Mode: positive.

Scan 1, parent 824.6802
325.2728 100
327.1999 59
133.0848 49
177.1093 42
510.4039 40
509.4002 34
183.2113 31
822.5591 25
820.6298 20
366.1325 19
No annotation. RT = 10.2 min

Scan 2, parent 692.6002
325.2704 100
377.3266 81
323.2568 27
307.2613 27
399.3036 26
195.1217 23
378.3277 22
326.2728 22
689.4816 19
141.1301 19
Not annotated. RT = 10.4 min

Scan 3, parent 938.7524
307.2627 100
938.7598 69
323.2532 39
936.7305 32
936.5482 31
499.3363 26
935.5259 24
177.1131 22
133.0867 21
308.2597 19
Not annotated. RT = 10.7 min

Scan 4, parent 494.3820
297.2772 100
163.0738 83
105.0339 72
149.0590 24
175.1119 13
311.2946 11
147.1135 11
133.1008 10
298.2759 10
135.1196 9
Small ions: 133.1008 C10H13+. RT = 10.7 min

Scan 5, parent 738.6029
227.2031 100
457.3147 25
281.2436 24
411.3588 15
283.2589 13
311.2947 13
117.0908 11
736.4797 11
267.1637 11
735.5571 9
Small ions: 117.0908 C6H13O2+. RT = 10.7 min

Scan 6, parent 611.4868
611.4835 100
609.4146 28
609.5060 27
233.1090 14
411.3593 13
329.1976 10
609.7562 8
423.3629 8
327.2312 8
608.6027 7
No annotation. RT = 11.0 min

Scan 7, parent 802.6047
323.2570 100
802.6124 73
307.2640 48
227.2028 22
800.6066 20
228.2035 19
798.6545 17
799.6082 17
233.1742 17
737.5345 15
No annotation. RT = 11.0 min

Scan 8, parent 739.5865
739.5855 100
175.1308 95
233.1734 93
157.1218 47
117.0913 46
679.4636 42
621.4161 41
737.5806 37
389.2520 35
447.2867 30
Small ions: 157.1218 C9H17O2+, 117.0913 C6H13O2+. RT = 11.3 min

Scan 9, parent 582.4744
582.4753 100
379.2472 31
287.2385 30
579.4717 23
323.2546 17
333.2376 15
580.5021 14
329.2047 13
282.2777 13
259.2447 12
Not annotated. RT = 11.4 min

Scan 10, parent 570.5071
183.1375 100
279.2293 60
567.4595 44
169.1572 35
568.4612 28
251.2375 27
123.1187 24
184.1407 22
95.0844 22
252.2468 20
Best ion formula, uncertain: C34H68NO5+. RT = 11.5 min

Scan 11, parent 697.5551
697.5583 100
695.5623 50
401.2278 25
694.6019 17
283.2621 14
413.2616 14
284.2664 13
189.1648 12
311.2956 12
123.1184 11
Unknown. RT = 12.0 min

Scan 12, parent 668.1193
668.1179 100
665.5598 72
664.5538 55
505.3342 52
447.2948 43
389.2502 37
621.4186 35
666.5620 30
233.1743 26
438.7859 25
Not annotated. RT = 12.0 min

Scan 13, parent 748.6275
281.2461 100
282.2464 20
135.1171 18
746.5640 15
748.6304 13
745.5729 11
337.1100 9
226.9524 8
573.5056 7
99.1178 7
Small ions: 135.1171 C10H15+. RT = 12.3 min

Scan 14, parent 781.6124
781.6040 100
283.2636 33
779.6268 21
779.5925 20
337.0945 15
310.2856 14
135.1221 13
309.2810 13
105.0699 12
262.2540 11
Small ions: 105.0699 C8H9+. RT = 12.8 min

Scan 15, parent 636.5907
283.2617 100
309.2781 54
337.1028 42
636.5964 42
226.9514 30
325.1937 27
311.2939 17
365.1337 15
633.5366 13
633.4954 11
Best ion formula, uncertain: C40H78NO4+. Estimated probability 0.59. RT = 12.9 min.
Peaks: 283.2617: C18H35O2+ | 309.2781: C20H37O2+ | 311.2939: C20H39O2+ | 636.5964: C40H78NO4+ precursor
Structure candidates, most likely first: bis(2-hexadecanoyloxyethyl)-methyl-prop-2-enylazanium, C=CC[N+](C)(CCOC(=O)CCCCCCCCCCCCCCC)CCOC(=O)CCCCCCCCCCCCCCC as [M]+ 10% | 9-[(Z)-tetradec-9-enoyl]oxyhexacos-15-enoic acid, CCCCC=CCCCCCCCC(=O)OC(CCCCCC=CCCCCCCCCCC)CCCCCCCC(=O)O as [M+NH4]+ 4% | 9-[(Z)-octadec-9-enoyl]oxydocos-13-enoic acid, CCCCCCCCC=CCCCCCCCC(=O)OC(CCCC=CCCCCCCCC)CCCCCCCC(=O)O as [M+NH4]+ 3% | none of these 83%

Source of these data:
Species: Homo sapiens
Instrument: maXis
Study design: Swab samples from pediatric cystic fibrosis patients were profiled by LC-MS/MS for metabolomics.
Clinical group: pediatric cystic fibrosis
Method: maXis LC-MS/MS
Data set: Pediatric CF samples
